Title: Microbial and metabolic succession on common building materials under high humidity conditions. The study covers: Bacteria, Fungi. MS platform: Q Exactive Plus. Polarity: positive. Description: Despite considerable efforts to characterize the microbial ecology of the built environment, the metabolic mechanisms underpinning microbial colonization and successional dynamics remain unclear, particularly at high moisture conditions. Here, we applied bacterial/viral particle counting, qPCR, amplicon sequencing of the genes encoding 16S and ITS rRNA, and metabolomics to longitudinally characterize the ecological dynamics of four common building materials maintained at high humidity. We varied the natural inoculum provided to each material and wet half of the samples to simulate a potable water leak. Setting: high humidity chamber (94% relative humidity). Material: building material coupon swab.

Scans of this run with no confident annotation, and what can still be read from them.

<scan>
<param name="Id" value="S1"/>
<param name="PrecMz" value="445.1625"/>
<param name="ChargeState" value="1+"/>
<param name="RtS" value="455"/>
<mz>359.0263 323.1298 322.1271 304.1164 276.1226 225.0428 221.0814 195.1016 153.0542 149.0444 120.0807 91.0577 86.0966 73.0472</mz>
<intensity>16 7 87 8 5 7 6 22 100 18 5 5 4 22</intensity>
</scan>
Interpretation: Candidate ion formulas, none certain: C19H29N2O8S+, score 0.27. Low-mass fragments fit 120.0807 C8H10N+.

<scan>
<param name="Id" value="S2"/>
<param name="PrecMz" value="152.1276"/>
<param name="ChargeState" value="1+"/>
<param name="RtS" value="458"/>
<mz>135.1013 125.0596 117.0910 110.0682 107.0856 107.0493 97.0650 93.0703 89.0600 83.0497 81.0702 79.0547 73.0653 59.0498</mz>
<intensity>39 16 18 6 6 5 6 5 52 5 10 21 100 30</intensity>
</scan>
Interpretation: [M+NH4]+ of C6H14O3; a weak lead is 2-(2-Ethoxyethoxy)ethanol, CCOCCOCCO or something close to it. (p = 0.51).
Peak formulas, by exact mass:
  135.1013 C6H15O3+
  117.0910 C6H13O2+
  89.0600 C4H9O2+
  83.0497 C5H7O+
  81.0702 C6H9+
  73.0653 C4H9O+
  59.0498 C3H7O+
Chance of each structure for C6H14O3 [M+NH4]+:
  2-(2-Ethoxyethoxy)ethanol, CCOCCOCCO 0.50
  not listed 0.50

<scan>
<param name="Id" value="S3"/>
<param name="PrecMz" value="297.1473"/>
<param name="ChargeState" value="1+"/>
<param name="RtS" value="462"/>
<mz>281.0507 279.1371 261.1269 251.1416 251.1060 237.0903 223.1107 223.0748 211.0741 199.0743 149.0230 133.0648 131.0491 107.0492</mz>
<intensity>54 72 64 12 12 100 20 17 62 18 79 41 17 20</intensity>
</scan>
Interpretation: Tentative composition C19H21O3+. (p = 0.80).
Peak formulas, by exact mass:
  279.1371 C19H19O2+
  261.1269 C19H17O+
  251.1060 C17H15O2+
  237.0903 C16H13O2+
  223.1107 C16H15O+
  223.0748 C15H11O2+
  149.0230 C8H5O3+
  133.0648 C9H9O+
  131.0491 C9H7O+
  107.0492 C7H7O+

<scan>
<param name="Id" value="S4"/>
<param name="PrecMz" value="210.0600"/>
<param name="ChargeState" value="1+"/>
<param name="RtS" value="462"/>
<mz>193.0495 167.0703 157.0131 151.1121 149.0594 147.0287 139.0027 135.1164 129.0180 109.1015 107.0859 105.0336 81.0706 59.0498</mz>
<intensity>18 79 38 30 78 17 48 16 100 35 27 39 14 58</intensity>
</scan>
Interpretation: Tentative composition C6H12NO7+. This spectrum alone may not be enough to confirm it. Much of the strong signal is not assigned to this ion.

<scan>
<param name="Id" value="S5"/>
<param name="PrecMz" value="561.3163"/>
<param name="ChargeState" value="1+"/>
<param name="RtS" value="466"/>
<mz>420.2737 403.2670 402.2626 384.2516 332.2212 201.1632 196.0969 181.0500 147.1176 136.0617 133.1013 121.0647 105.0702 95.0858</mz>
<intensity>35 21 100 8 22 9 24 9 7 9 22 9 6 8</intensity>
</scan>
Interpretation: Low-mass fragments fit 147.1176 C11H15+, 133.1013 C10H13+, 105.0702 C8H9+, 95.0858 C7H11+.

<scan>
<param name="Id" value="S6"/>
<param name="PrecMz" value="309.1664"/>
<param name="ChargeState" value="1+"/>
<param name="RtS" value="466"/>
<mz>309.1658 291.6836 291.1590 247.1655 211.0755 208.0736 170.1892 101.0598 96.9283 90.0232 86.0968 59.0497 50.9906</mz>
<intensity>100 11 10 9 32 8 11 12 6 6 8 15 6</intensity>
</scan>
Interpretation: Low-mass fragments fit 101.0598 C5H9O2+, 86.0968 C5H12N+, 59.0497 C3H7O+. Often a marker: 86.0968 (leucine or isoleucine immonium); isomers are possible.

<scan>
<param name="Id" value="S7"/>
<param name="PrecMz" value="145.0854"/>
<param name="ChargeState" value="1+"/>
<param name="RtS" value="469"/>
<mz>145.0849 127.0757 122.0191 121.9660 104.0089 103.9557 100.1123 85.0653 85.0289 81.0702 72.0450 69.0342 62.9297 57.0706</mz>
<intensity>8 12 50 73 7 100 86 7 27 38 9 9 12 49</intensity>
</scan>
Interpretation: Ion C7H13O3+, likely [M+H]+ of C7H12O3; structure open. Much of the strong signal is not assigned to this ion.

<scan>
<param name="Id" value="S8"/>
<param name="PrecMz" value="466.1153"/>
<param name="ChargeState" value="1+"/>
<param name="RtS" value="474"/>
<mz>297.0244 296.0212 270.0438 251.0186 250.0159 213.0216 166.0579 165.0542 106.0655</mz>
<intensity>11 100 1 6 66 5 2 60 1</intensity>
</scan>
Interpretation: Ion C21H24NO9S+, likely [M+H]+ of C21H23NO9S; structure open. (p = 0.84).
Peak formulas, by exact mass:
  296.0212 C12H10NO6S+
  250.0159 C11H8NO4S+
  213.0216 C9H9O4S+
  165.0542 C9H9O3+

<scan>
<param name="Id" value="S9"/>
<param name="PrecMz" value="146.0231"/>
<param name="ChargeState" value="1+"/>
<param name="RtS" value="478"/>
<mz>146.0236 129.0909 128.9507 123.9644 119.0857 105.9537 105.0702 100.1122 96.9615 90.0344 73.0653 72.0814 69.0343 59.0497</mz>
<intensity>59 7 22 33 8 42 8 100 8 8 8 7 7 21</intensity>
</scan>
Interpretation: Low-mass fragments fit 90.0344 C6H4N+, 69.0343 C4H5O+.

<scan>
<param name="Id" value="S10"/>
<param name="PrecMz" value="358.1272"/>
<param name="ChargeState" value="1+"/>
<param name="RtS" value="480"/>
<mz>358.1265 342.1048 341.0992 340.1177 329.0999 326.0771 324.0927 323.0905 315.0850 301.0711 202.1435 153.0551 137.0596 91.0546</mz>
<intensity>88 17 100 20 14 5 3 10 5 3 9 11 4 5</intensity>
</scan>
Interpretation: Ion C19H20NO6+, likely [M+H]+ of C19H19NO6; structure open.

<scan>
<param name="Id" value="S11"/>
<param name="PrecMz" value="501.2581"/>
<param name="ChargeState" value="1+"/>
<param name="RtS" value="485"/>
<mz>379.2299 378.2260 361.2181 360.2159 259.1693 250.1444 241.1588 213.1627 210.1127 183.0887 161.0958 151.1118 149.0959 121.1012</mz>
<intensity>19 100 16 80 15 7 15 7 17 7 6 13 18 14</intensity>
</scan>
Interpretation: Tentative composition C27H37N2O7+. (p = 0.63).
Peak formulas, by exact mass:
  378.2260 C21H32NO5+
  360.2159 C21H30NO4+
  259.1693 C17H23O2+
  250.1444 C14H20NO3+
  241.1588 C17H21O+
  210.1127 C11H16NO3+
  161.0958 C11H13O+
  151.1118 C10H15O+
  149.0959 C10H13O+
  121.1012 C9H13+

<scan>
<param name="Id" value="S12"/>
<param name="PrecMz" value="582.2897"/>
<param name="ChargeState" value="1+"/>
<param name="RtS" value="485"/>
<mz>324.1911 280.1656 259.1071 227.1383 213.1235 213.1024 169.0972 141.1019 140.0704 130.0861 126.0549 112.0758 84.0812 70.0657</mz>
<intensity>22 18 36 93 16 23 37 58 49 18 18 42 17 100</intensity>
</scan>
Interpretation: [M+H]+ of C30H39N5O7; a weak lead is CC1NC(=O)C(NC(=O)c2ccccc2)C(C)OC(=O)C2CCCCN2C(=O)C2CCCN2C(=O)C2CCCN2C1=O or something close to it. (p = 0.51).
Peak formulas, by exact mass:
  324.1911 C16H26N3O4+
  280.1656 C14H22N3O3+
  259.1071 C14H15N2O3+
  227.1383 C11H19N2O3+
  213.1235 C10H17N2O3+
  213.1024 C13H13N2O+
  169.0972 C8H13N2O2+
  141.1019 C7H13N2O+
  140.0704 C7H10NO2+
  130.0861 C6H12NO2+
  126.0549 C6H8NO2+
  112.0758 C6H10NO+
  84.0812 C5H10N+
  70.0657 C4H8N+
Chance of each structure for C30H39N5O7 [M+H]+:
  CC1NC(=O)C(NC(=O)c2ccccc2)C(C)OC(=O)C2CCCCN2C(=O)C2CCCN2C(=O)C2CCCN2C1=O 0.39
  CC1NC(=O)C(NC(=O)c2ccccc2)C(C)OC(=O)C2CCCN2C(=O)C2CCCCN2C(=O)C2CCCN2C1=O 0.16
  not listed 0.45

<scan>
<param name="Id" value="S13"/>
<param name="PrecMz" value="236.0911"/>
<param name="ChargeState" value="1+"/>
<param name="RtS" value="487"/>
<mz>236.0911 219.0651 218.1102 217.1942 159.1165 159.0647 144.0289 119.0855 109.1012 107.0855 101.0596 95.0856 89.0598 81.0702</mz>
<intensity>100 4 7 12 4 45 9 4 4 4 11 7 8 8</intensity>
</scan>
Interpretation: Tentative composition C12H14NO4+. (p = 0.61).
Peak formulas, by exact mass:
  236.0911 C12H14NO4+ (precursor)
  219.0651 C12H11O4+
  159.0647 C7H11O4+
  144.0289 C5H6NO4+
  119.0855 C9H11+
  107.0855 C8H11+
  101.0596 C5H9O2+
  95.0856 C7H11+
  89.0598 C4H9O2+
  81.0702 C6H9+

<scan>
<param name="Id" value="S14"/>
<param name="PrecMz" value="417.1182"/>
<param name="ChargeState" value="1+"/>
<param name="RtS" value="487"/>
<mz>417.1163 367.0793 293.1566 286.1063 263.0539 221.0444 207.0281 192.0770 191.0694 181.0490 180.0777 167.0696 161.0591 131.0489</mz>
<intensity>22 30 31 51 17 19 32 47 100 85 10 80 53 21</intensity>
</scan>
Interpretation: [M+H]+ of C21H20O9; a weak lead is Cleomiscosin C, COc1cc(C2Oc3c(OC)cc4ccc(=O)oc4c3OC2CO)cc(OC)c1O or something close to it. (p = 0.52).
Peak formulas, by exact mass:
  417.1163 C21H21O9+ (precursor)
  263.0539 C13H11O6+
  221.0444 C11H9O5+
  207.0281 C10H7O5+
  191.0694 C11H11O3+
  181.0490 C9H9O4+
  180.0777 C10H12O3+•
  167.0696 C9H11O3+
  161.0591 C10H9O2+
  131.0489 C9H7O+
Chance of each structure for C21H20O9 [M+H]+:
  Cleomiscosin C, COc1cc(C2Oc3c(OC)cc4ccc(=O)oc4c3OC2CO)cc(OC)c1O 0.15
  Aleuritin, COc1cc(C2Oc3c(OC)cc4oc(=O)ccc4c3OC2CO)cc(OC)c1O 0.04
  Clemiscosin D, COc1cc(C2Oc3c(c(OC)cc4ccc(=O)oc34)OC2CO)cc(OC)c1O 0.04
  not listed 0.77

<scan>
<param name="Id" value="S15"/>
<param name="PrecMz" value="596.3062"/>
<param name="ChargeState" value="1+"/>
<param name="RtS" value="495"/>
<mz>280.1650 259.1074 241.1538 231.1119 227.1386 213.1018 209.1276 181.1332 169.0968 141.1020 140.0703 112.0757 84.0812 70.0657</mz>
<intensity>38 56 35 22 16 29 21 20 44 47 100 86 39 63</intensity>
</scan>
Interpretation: Likely CC1NC(=O)C(NC(=O)c2ccccc2)C(C)OC(=O)C2CCCCN2C(=O)C2CCCCN2C(=O)C2CCCN2C1=O or a close isomer (C31H41N5O7, [M+H]+). Class: Peptidomimetics. (p = 0.76).
Peak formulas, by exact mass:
  280.1650 C14H22N3O3+
  259.1074 C14H15N2O3+
  241.1538 C12H21N2O3+
  231.1119 C13H15N2O2+
  227.1386 C11H19N2O3+
  213.1018 C13H13N2O+
  209.1276 C11H17N2O2+
  181.1332 C10H17N2O+
  169.0968 C8H13N2O2+
  141.1020 C7H13N2O+
  140.0703 C7H10NO2+
  112.0757 C6H10NO+
  84.0812 C5H10N+
  70.0657 C4H8N+
Chance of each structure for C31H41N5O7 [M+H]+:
  CC1NC(=O)C(NC(=O)c2ccccc2)C(C)OC(=O)C2CCCCN2C(=O)C2CCCCN2C(=O)C2CCCN2C1=O 0.76
  not listed 0.24

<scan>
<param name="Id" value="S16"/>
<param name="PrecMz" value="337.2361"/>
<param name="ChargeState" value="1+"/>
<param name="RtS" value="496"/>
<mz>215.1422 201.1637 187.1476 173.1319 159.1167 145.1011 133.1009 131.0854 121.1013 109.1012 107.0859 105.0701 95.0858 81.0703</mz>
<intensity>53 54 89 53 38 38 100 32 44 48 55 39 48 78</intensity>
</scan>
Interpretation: Ion C20H33O4+, likely [M+H]+ of C20H32O4; structure open. (p = 0.82).
Peak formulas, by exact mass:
  201.1637 C15H21+
  187.1476 C14H19+
  173.1319 C13H17+
  159.1167 C12H15+
  145.1011 C11H13+
  133.1009 C10H13+
  131.0854 C10H11+
  121.1013 C9H13+
  109.1012 C8H13+
  107.0859 C8H11+
  105.0701 C8H9+
  95.0858 C7H11+
  81.0703 C6H9+

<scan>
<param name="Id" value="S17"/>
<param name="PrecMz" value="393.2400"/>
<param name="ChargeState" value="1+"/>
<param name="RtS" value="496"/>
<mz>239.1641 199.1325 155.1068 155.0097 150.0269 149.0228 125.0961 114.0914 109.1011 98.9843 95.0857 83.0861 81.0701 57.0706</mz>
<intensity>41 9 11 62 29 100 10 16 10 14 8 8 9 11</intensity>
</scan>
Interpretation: [M+H]+ of C19H37O6P; a weak lead is CPA(16:0/0:0), CCCCCCCCCCCCCCCC(=O)OCC1COP(=O)(O)O1 or something close to it. (p = 0.50).
Peak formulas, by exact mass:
  239.1641 C14H23O3+
  199.1325 C11H19O3+
  155.1068 C9H15O2+
  155.0097 C3H8O5P+
  149.0228 C8H5O3+
  125.0961 C8H13O+
  109.1011 C8H13+
  98.9843 H4O4P+
  95.0857 C7H11+
  83.0861 C6H11+
  81.0701 C6H9+
  57.0706 C4H9+
Chance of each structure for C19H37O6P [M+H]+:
  CPA(16:0/0:0), CCCCCCCCCCCCCCCC(=O)OCC1COP(=O)(O)O1 0.31
  not listed 0.69

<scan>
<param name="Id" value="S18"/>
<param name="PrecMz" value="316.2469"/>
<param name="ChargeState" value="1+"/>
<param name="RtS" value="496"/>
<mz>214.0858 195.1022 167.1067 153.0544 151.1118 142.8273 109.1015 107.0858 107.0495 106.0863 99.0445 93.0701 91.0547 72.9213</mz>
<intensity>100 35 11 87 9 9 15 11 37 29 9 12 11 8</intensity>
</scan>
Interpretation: Tentative composition C17H34NO4+. This scan alone may not settle the call. (p = 0.79).
Peak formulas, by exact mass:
  167.1067 C10H15O2+
  153.0544 C8H9O3+
  151.1118 C10H15O+
  109.1015 C8H13+
  107.0858 C8H11+
  107.0495 C7H7O+
  106.0863 C4H12NO2+
  99.0445 C5H7O2+
  93.0701 C7H9+
  91.0547 C7H7+

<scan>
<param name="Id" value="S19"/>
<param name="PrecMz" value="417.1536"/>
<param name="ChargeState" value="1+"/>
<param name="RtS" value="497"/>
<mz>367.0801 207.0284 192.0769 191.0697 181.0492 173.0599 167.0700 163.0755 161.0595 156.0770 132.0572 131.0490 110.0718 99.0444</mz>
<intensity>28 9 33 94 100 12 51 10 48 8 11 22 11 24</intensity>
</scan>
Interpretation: Tentative composition C22H25O8+. (p = 0.84).
Peak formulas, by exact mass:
  207.0284 C10H7O5+
  191.0697 C11H11O3+
  181.0492 C9H9O4+
  173.0599 C11H9O2+
  167.0700 C9H11O3+
  163.0755 C10H11O2+
  161.0595 C10H9O2+
  132.0572 C9H8O+•
  131.0490 C9H7O+
  99.0444 C5H7O2+

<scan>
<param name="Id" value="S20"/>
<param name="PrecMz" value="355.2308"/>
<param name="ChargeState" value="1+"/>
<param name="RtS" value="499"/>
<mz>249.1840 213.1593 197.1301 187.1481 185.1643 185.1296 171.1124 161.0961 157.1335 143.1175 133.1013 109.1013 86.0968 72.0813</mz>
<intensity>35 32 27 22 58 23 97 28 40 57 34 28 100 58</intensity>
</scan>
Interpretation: Low-mass fragments fit 157.1335 C8H17N2O+, 133.1013 C10H13+, 109.1013 C8H13+, 86.0968 C5H12N+, 72.0813 C4H10N+. Often a marker: 86.0968 (leucine or isoleucine immonium); isomers are possible.

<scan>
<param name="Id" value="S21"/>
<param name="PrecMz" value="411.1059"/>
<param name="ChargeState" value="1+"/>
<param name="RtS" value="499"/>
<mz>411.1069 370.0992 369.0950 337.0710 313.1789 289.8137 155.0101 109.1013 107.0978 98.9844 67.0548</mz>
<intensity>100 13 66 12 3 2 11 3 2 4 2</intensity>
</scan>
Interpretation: Tentative composition C22H19O8+. This scan alone may not settle the call.

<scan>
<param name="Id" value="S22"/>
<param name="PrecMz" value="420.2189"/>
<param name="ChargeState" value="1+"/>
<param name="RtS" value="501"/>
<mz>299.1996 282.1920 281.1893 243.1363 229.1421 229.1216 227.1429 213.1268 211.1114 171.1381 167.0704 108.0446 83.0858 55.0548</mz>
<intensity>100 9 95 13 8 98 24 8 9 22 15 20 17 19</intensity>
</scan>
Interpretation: Tentative composition C23H34NO4S+. (p = 0.63).
Peak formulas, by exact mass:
  299.1996 C20H27O2+
  281.1893 C20H25O+
  229.1216 C15H17O2+
  227.1429 C16H19O+
  213.1268 C15H17O+
  211.1114 C15H15O+
  171.1381 C10H19O2+
  167.0704 C9H11O3+
  108.0446 C6H6NO+
  83.0858 C6H11+
  55.0548 C4H7+

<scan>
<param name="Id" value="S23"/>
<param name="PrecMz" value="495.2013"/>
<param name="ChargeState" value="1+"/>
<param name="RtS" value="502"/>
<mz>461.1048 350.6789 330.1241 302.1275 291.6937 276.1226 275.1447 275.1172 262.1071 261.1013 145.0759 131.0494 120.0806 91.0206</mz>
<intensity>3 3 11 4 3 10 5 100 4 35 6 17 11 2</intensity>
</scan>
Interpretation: Ion C29H27N4O4+, likely [M+H]+ of C29H26N4O4; structure open. Class: Carboxylic acids and derivatives. (p = 0.86).
Peak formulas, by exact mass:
  330.1241 C20H16N3O2+
  302.1275 C19H16N3O+
  275.1172 C18H15N2O+
  261.1013 C17H13N2O+
  145.0759 C9H9N2+
  131.0494 C9H7O+
  120.0806 C8H10N+

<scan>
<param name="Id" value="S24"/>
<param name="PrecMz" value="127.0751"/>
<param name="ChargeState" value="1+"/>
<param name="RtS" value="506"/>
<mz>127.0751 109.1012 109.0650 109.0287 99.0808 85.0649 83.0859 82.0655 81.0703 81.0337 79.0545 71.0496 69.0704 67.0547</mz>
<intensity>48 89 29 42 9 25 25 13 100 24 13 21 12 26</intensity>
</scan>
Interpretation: Ion C7H11O2+, likely [M+H]+ of C7H10O2; structure open. (p = 0.86).
Peak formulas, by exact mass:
  127.0751 C7H11O2+ (precursor)
  109.0650 C7H9O+
  99.0808 C6H11O+
  85.0649 C5H9O+
  83.0859 C6H11+
  81.0703 C6H9+
  81.0337 C5H5O+
  79.0545 C6H7+
  71.0496 C4H7O+
  69.0704 C5H9+
  67.0547 C5H7+

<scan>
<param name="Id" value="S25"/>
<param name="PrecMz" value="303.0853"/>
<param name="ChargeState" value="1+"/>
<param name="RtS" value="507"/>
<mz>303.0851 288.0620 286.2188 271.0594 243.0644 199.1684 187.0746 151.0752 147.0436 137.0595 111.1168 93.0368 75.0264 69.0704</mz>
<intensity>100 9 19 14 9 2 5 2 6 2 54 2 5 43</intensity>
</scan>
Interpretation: Ion formula C16H15O6+; adduct and structure open. (p = 0.98).
Peak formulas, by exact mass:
  303.0851 C16H15O6+ (precursor)
  288.0620 C15H12O6+•
  271.0594 C15H11O5+
  243.0644 C14H11O4+
  187.0746 C12H11O2+
  151.0752 C9H11O2+
  147.0436 C9H7O2+
  137.0595 C8H9O2+
  69.0704 C5H9+

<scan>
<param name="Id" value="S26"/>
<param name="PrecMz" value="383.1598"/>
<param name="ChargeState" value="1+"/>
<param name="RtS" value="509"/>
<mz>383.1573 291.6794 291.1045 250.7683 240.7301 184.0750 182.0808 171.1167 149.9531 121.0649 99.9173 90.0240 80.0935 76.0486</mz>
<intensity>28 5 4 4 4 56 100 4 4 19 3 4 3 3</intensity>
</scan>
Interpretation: Candidate ion formulas, none certain: C21H23N2O5+, score 0.34. Low-mass fragments fit 121.0649 C8H9O+.

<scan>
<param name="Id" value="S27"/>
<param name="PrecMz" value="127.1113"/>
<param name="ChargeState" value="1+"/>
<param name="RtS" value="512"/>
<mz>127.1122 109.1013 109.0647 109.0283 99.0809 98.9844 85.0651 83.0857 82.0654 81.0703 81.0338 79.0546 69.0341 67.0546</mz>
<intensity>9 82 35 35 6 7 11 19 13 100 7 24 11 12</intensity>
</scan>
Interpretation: Ion C8H15O+, likely [M+H]+ of C8H14O; structure open. (p = 0.83).
Peak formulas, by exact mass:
  127.1122 C8H15O+ (precursor)
  109.1013 C8H13+
  99.0809 C6H11O+
  85.0651 C5H9O+
  83.0857 C6H11+
  81.0703 C6H9+
  79.0546 C6H7+
  69.0341 C4H5O+
  67.0546 C5H7+

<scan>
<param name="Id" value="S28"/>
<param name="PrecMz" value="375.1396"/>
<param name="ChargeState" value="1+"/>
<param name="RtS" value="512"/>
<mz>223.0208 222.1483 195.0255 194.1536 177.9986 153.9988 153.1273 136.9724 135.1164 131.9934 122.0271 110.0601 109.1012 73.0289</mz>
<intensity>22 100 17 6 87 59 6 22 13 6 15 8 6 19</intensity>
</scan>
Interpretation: Candidate ion formulas, none certain: C16H27N2O4S2+, score 0.33; C15H23N2O9+, score 0.16. Low-mass fragments fit 135.1164 C10H15+, 110.0601 C6H8NO+, 109.1012 C8H13+, 73.0289 C3H5O2+.

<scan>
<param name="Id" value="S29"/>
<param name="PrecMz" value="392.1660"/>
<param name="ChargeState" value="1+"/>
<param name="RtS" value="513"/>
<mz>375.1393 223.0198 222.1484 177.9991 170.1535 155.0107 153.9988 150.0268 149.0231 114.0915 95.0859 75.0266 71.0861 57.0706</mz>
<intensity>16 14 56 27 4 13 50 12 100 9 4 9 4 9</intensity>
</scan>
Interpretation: Candidate ion formulas, none certain: C16H30N3O4S2+, score 0.72. Top candidate: [M+H]+ of C16H29N3O4S2. If C16H30N3O4S2+: assigned ions: 375.1393 C16H27N2O4S2+, 223.0198 C6H11N2O3S2+, 222.1484 C13H20NO2+, 177.9991 C5H8NO2S2+, 170.1535 C10H20NO+, 153.9988 C3H8NO2S2+, 149.0231 C8H5O3+, 114.0915 C6H12NO+, 95.0859 C7H11+, 75.0266 C3H7S+, 71.0861 C5H11+, 57.0706 C4H9+.
